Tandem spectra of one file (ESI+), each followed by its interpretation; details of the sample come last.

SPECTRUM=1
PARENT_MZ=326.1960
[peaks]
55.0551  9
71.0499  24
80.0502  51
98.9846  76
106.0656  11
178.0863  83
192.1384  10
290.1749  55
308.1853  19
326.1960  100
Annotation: Ion C17H28NO5+, likely [M+H]+ of C17H27NO5; structure open. CE 27.5.
Structure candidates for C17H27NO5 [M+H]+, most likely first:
- 21% Awajanomycin, CCCCCCCC(O)C=CC1C2OC(=O)C1(O)C(=O)NC2C
- 3% CC=CCCCC(O)(CO)C(C)=C1C(=O)C(C(C)O)N(C)C1=O (in silico)
- 76% something else
Annotated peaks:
- 55.0551 = C4H7+
- 71.0499 = C4H7O+
- 80.0502 = C5H6N+
- 106.0656 = C7H8N+
- 178.0863 = C10H12NO2+ (C7H16O3 lost)
- 192.1384 = C12H18NO+ (C5H10O4 lost)
- 290.1749 = C17H24NO3+ (2 H2O lost)
- 308.1853 = C17H26NO4+ (H2O lost)
- 326.1960 = C17H28NO5+ precursor

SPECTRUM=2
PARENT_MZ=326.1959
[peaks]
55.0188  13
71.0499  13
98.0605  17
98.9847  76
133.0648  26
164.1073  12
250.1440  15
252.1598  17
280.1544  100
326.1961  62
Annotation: Tentative composition C17H28NO5+. CE 27.5.
Annotated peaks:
- 55.0188 = C3H3O+
- 71.0499 = C4H7O+
- 98.0605 = C5H8NO+
- 133.0648 = C9H9O+ (C8H19NO4 lost)
- 164.1073 = C10H14NO+ (C7H14O4 lost)
- 250.1440 = C14H20NO3+ (C3H8O2 lost)
- 252.1598 = C14H22NO3+ (C3H6O2 lost)
- 280.1544 = C15H22NO4+ (C2H6O lost)
- 326.1961 = C17H28NO5+ precursor

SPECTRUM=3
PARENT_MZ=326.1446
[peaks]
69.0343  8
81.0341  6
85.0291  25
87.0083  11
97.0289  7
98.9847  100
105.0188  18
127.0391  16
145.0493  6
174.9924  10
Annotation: Ion C12H24NO9+, likely [M+NH4]+ of C12H20O9; structure open. Much of the strong signal is not assigned to this ion. CE 27.5.

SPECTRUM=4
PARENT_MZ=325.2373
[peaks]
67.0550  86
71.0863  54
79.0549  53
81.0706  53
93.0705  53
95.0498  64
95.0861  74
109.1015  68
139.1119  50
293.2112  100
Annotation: Ion C19H33O4+, likely [M+H]+ of C19H32O4; structure open. CE 27.5.
Annotated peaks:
- 67.0550 = C5H7+
- 71.0863 = C5H11+
- 79.0549 = C6H7+
- 81.0706 = C6H9+
- 93.0705 = C7H9+
- 95.0498 = C6H7O+
- 95.0861 = C7H11+
- 109.1015 = C8H13+
- 139.1119 = C9H15O+ (C10H18O3 lost)
- 293.2112 = C18H29O3+ (CH4O lost)

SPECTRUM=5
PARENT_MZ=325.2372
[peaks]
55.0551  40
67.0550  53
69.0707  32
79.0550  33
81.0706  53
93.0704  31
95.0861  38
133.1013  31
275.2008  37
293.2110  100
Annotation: Tentatively the lipid FA 18:3;O2 methyl ester (C19H32O4, [M+H]+). CE 27.5.
Annotated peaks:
- 55.0551 = C4H7+
- 67.0550 = C5H7+
- 69.0707 = C5H9+
- 79.0550 = C6H7+
- 81.0706 = C6H9+
- 93.0704 = C7H9+
- 95.0861 = C7H11+
- 133.1013 = C10H13+ (C9H20O4 lost)
- 275.2008 = C18H27O2+ (CH6O2 lost)
- 293.2110 = C18H29O3+ (CH4O lost)

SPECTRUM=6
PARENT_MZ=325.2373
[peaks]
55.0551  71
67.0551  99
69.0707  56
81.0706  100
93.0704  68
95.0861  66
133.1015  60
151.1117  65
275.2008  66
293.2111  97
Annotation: Tentatively the lipid FA 18:3;O2 methyl ester (C19H32O4, [M+H]+). CE 27.5.
Annotated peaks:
- 55.0551 = C4H7+
- 67.0551 = C5H7+
- 69.0707 = C5H9+
- 81.0706 = C6H9+
- 93.0704 = C7H9+
- 95.0861 = C7H11+
- 133.1015 = C10H13+ (C9H20O4 lost)
- 151.1117 = C10H15O+ (C9H18O3 lost)
- 275.2008 = C18H27O2+ (CH6O2 lost)
- 293.2111 = C18H29O3+ (CH4O lost)

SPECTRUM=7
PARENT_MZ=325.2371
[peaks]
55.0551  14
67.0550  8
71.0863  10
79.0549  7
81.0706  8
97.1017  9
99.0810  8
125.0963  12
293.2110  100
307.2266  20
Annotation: Tentatively the lipid FA 18:3;O2 methyl ester (C19H32O4, [M+H]+). CE 27.5.
Annotated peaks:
- 55.0551 = C4H7+
- 67.0550 = C5H7+
- 71.0863 = C5H11+
- 79.0549 = C6H7+
- 81.0706 = C6H9+
- 97.1017 = C7H13+
- 99.0810 = C6H11O+
- 125.0963 = C8H13O+
- 293.2110 = C18H29O3+ (CH4O lost)
- 307.2266 = C19H31O3+ (H2O lost)

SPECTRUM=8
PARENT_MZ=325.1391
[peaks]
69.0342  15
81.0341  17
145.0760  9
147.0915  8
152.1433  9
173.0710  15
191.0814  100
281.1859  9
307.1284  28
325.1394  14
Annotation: [M+H]+ of C15H20N2O6, probably Quinoxalinedione + 2Methyl +, Cc1cc2[nH]c(=O)c(=O)n(CC(O)C(O)C(O)CO)c2cc1C. Likely class: Diazanaphthalenes. CE 27.5.
Structure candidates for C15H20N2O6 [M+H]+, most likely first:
- 82% Quinoxalinedione + 2Methyl +, Cc1cc2[nH]c(=O)c(=O)n(CC(O)C(O)C(O)CO)c2cc1C
- 18% something else
Annotated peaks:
- 69.0342 = C4H5O+
- 81.0341 = C5H5O+
- 145.0760 = C9H9N2+ (C6H12O6 lost)
- 147.0915 = C9H11N2+ (C6H10O6 lost)
- 152.1433 = C10H18N+ (C5H3NO6 lost)
- 173.0710 = C10H9N2O+ (C5H12O5 lost)
- 191.0814 = C10H11N2O2+ (C5H10O4 lost)
- 325.1394 = C15H21N2O6+ precursor

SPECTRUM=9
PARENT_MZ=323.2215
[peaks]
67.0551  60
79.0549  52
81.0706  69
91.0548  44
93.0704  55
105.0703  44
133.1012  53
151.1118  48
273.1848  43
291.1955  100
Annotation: Tentatively the lipid FA 18:4;O2 methyl ester (C19H30O4, [M+H]+). CE 27.5.
Annotated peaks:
- 67.0551 = C5H7+
- 79.0549 = C6H7+
- 81.0706 = C6H9+
- 91.0548 = C7H7+
- 93.0704 = C7H9+
- 105.0703 = C8H9+
- 133.1012 = C10H13+ (C9H18O4 lost)
- 151.1118 = C10H15O+ (C9H16O3 lost)
- 273.1848 = C18H25O2+ (CH6O2 lost)
- 291.1955 = C18H27O3+ (CH4O lost)

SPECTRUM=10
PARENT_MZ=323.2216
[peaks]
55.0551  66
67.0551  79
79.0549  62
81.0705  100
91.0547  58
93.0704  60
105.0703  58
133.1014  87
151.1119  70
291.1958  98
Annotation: Tentatively the lipid FA 18:4;O2 methyl ester (C19H30O4, [M+H]+). CE 27.5.
Annotated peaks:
- 55.0551 = C4H7+
- 67.0551 = C5H7+
- 79.0549 = C6H7+
- 81.0705 = C6H9+
- 91.0547 = C7H7+
- 93.0704 = C7H9+
- 105.0703 = C8H9+
- 133.1014 = C10H13+ (C9H18O4 lost)
- 151.1119 = C10H15O+ (C9H16O3 lost)
- 291.1958 = C18H27O3+ (CH4O lost)

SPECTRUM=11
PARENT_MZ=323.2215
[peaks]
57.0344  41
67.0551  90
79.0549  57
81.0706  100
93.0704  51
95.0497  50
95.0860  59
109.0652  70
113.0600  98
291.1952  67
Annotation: Tentatively the lipid FA 18:4;O2 methyl ester (C19H30O4, [M+H]+). CE 27.5.
Annotated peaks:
- 57.0344 = C3H5O+
- 67.0551 = C5H7+
- 79.0549 = C6H7+
- 81.0706 = C6H9+
- 93.0704 = C7H9+
- 95.0497 = C6H7O+
- 95.0860 = C7H11+
- 109.0652 = C7H9O+
- 113.0600 = C6H9O2+
- 291.1952 = C18H27O3+ (CH4O lost)

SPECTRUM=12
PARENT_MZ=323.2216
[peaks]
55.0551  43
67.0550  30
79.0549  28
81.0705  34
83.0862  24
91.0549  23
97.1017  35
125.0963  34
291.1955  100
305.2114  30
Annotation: Tentatively the lipid FA 18:4;O2 methyl ester (C19H30O4, [M+H]+). CE 27.5.
Annotated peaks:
- 55.0551 = C4H7+
- 67.0550 = C5H7+
- 79.0549 = C6H7+
- 81.0705 = C6H9+
- 83.0862 = C6H11+
- 91.0549 = C7H7+
- 97.1017 = C7H13+
- 125.0963 = C8H13O+ (C11H18O3 lost)
- 291.1955 = C18H27O3+ (CH4O lost)
- 305.2114 = C19H29O3+ (H2O lost)

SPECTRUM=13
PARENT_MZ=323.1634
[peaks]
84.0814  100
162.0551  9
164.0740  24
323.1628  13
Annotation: Formula candidates: C13H27N2O5S+ (score 0.76, explains 80%). If right, neutral C13H26N2O5S, [M+H]+. Assuming C13H27N2O5S+: peaks explained: 164.0740 C6H14NO2S+, 162.0551 C9H8NO2+, 84.0814 C5H10N+. CE 27.5.

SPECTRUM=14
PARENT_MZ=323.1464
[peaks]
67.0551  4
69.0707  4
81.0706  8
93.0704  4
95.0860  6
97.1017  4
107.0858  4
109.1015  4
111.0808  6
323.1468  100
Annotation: Tentative composition C15H24NaO6+. The call may need more than this one scan. CE 27.5.
Annotated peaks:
- 67.0551 = C5H7+
- 69.0707 = C5H9+
- 81.0706 = C6H9+
- 93.0704 = C7H9+
- 95.0860 = C7H11+
- 97.1017 = C7H13+
- 107.0858 = C8H11+
- 109.1015 = C8H13+
- 111.0808 = C7H11O+
- 323.1468 = C15H24NaO6+ precursor

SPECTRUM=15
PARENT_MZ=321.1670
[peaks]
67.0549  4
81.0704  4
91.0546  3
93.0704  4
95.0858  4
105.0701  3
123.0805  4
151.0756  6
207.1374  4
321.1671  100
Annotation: Ion C16H26NaO5+, likely [M+Na]+ of C16H26O5; structure open. CE 27.5.
Structure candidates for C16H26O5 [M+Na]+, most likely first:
- 15% Artemether, COC1OC2OC3(C)CCC4C(C)CCC(C1C)C24OO3
- 13% CC1CCC2C(C)C(O)OC3OC4(C)CCC1C32COO4
- 9% CC1CCC2(C)C(C)C(O)OC3OC4(C)CCC1C32OO4
- 63% something else
Annotated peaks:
- 67.0549 = C5H7+
- 81.0704 = C6H9+
- 91.0546 = C7H7+
- 93.0704 = C7H9+
- 95.0858 = C7H11+
- 105.0701 = C8H9+
- 123.0805 = C8H11O+ (C8H15NaO4 lost)
- 151.0756 = C9H11O2+ (C7H15NaO3 lost)
- 207.1374 = C13H19O2+ (C3H7NaO3 lost)
- 321.1671 = C16H26NaO5+ precursor

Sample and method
Species named by the depositors: Artocarpus heterophyllus
MS platform: Q Exactive
Title: Reference metabolome of Artocarpus heterophyllus, several tissues, redundant spectra removed
